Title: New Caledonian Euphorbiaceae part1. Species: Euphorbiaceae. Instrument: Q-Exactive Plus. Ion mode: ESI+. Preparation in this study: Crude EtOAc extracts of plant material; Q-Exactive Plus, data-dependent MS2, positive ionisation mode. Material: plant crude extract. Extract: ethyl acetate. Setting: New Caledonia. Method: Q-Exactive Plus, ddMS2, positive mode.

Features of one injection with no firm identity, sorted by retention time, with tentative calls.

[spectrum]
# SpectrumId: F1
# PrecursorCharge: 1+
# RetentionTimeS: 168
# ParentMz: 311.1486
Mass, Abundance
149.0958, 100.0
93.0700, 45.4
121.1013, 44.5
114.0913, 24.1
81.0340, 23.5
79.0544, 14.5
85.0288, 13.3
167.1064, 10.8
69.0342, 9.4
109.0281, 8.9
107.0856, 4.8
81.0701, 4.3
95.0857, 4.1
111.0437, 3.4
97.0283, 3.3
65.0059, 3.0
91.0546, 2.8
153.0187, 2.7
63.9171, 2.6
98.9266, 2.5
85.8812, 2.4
By mass alone: 149.0958 C10H13O+, 114.0913 C6H12NO+, 109.0281 C6H5O2+, 93.0700 C7H9+, 85.0288 C4H5O2+, 81.0340 C5H5O+, 79.0544 C6H7+. No formula scored well. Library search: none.

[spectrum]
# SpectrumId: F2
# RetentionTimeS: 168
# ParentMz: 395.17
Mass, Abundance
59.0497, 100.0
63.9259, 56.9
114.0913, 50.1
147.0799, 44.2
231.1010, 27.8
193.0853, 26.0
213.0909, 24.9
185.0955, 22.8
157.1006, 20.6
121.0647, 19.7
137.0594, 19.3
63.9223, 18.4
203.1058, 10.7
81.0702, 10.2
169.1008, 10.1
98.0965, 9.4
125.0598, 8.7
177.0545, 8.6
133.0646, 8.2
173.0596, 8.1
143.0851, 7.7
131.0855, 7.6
By mass alone: 133.0646 C9H9O+, 131.0855 C10H11+, 125.0598 C7H9O2+, 121.0647 C8H9O+, 114.0913 C6H12NO+, 98.0965 C6H12N+, 81.0702 C6H9+, 59.0497 C3H7O+. No formula scored well. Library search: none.

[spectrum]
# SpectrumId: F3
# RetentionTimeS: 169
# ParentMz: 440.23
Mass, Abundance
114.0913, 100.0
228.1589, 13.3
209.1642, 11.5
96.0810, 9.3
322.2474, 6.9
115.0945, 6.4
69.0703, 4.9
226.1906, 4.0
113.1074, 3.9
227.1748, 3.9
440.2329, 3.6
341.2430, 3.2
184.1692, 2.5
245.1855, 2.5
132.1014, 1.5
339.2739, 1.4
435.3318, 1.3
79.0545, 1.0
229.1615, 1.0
By mass alone: 114.0913 C6H12NO+, 96.0810 C6H10N+. No formula scored well. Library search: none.

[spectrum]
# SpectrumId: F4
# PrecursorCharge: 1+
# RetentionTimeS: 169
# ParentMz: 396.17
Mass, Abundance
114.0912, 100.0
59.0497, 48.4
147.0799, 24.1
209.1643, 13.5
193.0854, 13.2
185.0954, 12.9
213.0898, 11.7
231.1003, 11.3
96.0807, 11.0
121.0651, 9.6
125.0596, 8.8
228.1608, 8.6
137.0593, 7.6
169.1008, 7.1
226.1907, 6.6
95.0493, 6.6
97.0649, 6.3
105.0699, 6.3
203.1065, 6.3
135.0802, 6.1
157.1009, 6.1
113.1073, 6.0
By mass alone: 157.1009 C12H13+, 135.0802 C9H11O+, 125.0596 C7H9O2+, 121.0651 C8H9O+, 114.0912 C6H12NO+, 113.1073 C6H13N2+, 105.0699 C8H9+, 97.0649 C6H9O+, 96.0807 C6H10N+, 95.0493 C6H7O+, 59.0497 C3H7O+. No formula scored well. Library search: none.

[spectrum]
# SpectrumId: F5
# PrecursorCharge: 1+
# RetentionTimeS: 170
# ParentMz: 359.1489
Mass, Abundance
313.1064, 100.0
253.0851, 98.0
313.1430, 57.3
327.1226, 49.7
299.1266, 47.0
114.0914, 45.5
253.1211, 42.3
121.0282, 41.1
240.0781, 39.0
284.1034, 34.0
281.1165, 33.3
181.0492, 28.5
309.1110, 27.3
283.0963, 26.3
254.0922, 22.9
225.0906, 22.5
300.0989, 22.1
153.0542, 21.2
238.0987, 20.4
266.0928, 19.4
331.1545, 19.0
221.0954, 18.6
By mass alone: 121.0282 C7H5O2+, 114.0914 C6H12NO+. No formula scored well. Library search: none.

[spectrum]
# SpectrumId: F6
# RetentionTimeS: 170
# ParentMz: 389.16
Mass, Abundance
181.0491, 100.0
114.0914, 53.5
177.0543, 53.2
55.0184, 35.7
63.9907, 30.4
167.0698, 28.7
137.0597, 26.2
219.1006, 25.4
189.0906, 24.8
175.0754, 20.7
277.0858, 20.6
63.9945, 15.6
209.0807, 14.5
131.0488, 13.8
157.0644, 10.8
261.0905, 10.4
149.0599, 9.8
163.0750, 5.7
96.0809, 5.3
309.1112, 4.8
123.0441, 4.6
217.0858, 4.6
By mass alone: 157.0644 C11H9O+, 131.0488 C9H7O+, 114.0914 C6H12NO+, 96.0809 C6H10N+, 55.0184 C3H3O+. No formula scored well. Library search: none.

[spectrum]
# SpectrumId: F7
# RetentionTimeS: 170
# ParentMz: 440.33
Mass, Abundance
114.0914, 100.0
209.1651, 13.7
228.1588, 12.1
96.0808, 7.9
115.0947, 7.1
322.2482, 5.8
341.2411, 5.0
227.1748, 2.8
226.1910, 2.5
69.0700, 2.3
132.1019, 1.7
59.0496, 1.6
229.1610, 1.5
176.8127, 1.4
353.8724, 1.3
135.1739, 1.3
By mass alone: 114.0914 C6H12NO+, 96.0808 C6H10N+. No formula scored well. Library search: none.

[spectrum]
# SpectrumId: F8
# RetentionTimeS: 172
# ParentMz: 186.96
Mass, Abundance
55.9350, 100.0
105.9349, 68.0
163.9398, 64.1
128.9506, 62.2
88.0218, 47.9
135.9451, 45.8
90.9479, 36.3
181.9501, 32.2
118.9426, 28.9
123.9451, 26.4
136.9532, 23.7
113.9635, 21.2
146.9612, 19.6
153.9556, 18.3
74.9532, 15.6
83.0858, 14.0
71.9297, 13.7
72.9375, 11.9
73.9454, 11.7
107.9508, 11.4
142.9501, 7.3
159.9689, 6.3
Reads as inorganic or metal-containing ion. (p = 0.80)

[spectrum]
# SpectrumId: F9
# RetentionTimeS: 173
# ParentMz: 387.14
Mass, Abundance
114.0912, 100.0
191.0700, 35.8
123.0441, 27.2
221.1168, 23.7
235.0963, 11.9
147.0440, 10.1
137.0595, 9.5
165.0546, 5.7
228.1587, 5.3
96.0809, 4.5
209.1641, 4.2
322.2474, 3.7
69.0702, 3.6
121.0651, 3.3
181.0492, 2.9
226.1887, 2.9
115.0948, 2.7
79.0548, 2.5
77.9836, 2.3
By mass alone: 123.0441 C7H7O2+, 114.0912 C6H12NO+. No formula scored well. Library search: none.

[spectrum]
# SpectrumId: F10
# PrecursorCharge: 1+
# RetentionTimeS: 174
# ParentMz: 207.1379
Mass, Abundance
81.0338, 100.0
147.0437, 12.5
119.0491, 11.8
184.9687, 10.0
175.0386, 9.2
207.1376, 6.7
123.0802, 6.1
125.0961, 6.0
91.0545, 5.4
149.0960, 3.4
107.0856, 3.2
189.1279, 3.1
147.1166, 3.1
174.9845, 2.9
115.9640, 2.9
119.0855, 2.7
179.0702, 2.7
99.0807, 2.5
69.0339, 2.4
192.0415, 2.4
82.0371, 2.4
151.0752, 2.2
By mass alone: 125.0961 C8H13O+, 123.0802 C8H11O+, 91.0545 C7H7+, 81.0338 C5H5O+. No formula scored well. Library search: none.

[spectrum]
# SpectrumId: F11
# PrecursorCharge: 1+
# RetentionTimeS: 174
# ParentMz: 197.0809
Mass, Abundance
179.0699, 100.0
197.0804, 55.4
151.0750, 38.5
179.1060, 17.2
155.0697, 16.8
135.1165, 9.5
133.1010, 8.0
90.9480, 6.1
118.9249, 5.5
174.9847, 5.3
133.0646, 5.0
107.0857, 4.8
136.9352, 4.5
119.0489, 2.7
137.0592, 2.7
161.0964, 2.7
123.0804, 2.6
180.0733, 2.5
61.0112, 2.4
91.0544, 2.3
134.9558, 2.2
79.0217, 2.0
No formula scored well. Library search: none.

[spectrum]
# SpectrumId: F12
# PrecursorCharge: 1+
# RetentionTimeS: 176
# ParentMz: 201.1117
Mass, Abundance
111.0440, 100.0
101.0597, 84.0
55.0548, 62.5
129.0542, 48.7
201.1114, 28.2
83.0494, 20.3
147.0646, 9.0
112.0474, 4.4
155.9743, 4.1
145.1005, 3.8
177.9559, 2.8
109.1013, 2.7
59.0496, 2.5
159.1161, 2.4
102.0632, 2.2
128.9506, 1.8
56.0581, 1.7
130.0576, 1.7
Possibly a dimer of the ion at 101.0597. By mass alone: 111.0440 C6H7O2+, 101.0597 C5H9O2+, 83.0494 C5H7O+, 55.0548 C4H7+. No formula scored well. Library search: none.

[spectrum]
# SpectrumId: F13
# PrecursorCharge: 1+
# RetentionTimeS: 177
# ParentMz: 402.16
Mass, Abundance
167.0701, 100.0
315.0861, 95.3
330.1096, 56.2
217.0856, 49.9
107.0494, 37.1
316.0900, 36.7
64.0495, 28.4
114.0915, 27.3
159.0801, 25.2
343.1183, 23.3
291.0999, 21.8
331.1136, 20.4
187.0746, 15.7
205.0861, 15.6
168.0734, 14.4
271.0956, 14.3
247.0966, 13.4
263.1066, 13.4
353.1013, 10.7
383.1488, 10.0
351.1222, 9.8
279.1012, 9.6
Likely calcium adduct ion: CaC14H34O8S+. (p = 0.70)

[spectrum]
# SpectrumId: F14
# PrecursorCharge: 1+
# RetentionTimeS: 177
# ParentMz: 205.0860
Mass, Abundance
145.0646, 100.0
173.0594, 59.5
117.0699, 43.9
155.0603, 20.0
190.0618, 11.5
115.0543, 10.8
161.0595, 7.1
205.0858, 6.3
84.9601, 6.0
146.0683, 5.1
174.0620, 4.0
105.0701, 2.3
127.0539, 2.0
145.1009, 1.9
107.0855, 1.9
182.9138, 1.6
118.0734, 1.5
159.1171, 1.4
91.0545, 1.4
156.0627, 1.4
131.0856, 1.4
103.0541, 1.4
By mass alone: 145.0646 C10H9O+, 117.0699 C9H9+, 115.0543 C9H7+. No formula scored well. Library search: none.

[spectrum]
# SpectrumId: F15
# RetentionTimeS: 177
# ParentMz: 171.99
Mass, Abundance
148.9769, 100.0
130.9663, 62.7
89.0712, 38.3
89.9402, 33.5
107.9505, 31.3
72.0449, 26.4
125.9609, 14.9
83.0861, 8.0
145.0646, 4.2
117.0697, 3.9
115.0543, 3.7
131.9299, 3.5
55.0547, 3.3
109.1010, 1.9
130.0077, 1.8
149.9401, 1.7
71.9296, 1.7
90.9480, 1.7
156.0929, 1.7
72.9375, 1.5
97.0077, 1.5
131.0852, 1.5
Reads as inorganic or metal-containing ion. (p = 0.80)

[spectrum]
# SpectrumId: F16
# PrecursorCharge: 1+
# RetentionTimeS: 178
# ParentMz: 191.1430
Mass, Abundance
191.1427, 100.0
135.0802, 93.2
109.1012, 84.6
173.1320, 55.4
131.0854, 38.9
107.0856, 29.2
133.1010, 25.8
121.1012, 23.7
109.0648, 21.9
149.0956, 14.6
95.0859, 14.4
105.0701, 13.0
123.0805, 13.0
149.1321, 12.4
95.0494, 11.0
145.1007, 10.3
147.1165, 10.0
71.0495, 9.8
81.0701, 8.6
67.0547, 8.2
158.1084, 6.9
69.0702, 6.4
By mass alone: 147.1165 C11H15+, 135.0802 C9H11O+, 133.1010 C10H13+, 131.0854 C10H11+, 123.0805 C8H11O+, 109.1012 C8H13+, 109.0648 C7H9O+, 107.0856 C8H11+, 105.0701 C8H9+, 95.0859 C7H11+, 95.0494 C6H7O+, 81.0701 C6H9+, 71.0495 C4H7O+, 69.0702 C5H9+, 67.0547 C5H7+. No formula scored well. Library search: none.

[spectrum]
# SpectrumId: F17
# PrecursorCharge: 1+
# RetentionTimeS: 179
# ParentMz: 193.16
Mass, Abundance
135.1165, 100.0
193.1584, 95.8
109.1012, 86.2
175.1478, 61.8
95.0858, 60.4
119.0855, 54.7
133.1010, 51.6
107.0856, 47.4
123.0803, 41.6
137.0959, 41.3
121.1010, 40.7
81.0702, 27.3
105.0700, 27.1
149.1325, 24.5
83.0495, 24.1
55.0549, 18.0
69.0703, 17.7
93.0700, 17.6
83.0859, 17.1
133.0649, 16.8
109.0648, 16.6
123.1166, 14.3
By mass alone: 149.1325 C11H17+, 137.0959 C9H13O+, 135.1165 C10H15+, 133.1010 C10H13+, 123.1166 C9H15+, 123.0803 C8H11O+, 119.0855 C9H11+, 109.1012 C8H13+, 109.0648 C7H9O+, 107.0856 C8H11+, 105.0700 C8H9+, 95.0858 C7H11+, 93.0700 C7H9+, 83.0859 C6H11+, 83.0495 C5H7O+, 81.0702 C6H9+, 69.0703 C5H9+. No formula scored well. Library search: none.

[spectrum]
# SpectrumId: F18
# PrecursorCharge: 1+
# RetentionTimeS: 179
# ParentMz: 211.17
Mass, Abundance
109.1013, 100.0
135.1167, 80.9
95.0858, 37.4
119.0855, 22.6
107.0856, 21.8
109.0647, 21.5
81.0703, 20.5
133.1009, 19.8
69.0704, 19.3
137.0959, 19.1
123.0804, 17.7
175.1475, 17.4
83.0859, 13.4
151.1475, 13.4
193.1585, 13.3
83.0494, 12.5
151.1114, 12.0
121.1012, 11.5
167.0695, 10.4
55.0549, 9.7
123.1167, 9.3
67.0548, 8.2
By mass alone: 151.1114 C10H15O+, 137.0959 C9H13O+, 135.1167 C10H15+, 123.1167 C9H15+, 123.0804 C8H11O+, 109.1013 C8H13+, 109.0647 C7H9O+, 107.0856 C8H11+, 95.0858 C7H11+, 83.0859 C6H11+, 83.0494 C5H7O+, 81.0703 C6H9+, 69.0704 C5H9+, 67.0548 C5H7+. No formula scored well. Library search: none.

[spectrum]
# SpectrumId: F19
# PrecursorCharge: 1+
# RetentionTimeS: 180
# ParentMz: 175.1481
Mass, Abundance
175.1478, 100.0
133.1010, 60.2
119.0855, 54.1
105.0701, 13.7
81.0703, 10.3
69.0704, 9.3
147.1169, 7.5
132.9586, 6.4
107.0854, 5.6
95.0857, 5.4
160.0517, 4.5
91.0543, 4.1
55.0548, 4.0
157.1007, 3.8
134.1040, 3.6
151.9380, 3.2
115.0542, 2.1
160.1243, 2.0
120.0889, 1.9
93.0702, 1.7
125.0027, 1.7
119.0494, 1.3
By mass alone: 147.1169 C11H15+, 133.1010 C10H13+, 119.0855 C9H11+, 107.0854 C8H11+, 105.0701 C8H9+, 95.0857 C7H11+, 91.0543 C7H7+, 81.0703 C6H9+, 69.0704 C5H9+, 55.0548 C4H7+. No formula scored well. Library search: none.

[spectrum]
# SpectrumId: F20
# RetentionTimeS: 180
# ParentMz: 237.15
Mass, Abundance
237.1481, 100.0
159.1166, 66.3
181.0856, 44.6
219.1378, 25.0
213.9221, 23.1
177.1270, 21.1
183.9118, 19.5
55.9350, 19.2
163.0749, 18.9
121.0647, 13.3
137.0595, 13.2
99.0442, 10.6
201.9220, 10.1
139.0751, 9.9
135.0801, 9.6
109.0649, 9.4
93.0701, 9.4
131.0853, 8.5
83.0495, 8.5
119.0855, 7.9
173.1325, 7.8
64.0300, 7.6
By mass alone: 173.1325 C13H17+, 159.1166 C12H15+, 135.0801 C9H11O+, 131.0853 C10H11+, 121.0647 C8H9O+, 119.0855 C9H11+, 109.0649 C7H9O+, 99.0442 C5H7O2+, 93.0701 C7H9+, 83.0495 C5H7O+. No formula scored well. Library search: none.

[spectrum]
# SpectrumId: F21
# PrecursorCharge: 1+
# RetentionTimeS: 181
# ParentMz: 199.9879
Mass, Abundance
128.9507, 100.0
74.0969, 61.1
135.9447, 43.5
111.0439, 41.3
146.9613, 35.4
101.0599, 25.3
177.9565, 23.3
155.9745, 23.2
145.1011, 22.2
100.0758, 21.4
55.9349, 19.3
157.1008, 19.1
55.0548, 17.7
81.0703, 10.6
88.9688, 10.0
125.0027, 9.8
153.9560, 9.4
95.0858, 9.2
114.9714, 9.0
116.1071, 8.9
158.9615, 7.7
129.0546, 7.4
Likely iron adduct ion: FeC5H8N2O3+. (p = 0.96)

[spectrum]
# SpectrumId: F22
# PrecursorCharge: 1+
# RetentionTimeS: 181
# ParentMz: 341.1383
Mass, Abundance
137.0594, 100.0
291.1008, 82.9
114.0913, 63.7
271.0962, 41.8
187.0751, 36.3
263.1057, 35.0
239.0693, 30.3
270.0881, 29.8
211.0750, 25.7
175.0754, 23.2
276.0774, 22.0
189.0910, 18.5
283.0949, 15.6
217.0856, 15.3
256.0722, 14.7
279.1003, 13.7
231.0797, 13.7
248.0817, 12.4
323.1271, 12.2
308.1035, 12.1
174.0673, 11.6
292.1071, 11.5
By mass alone: 114.0913 C6H12NO+. No formula scored well. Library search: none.
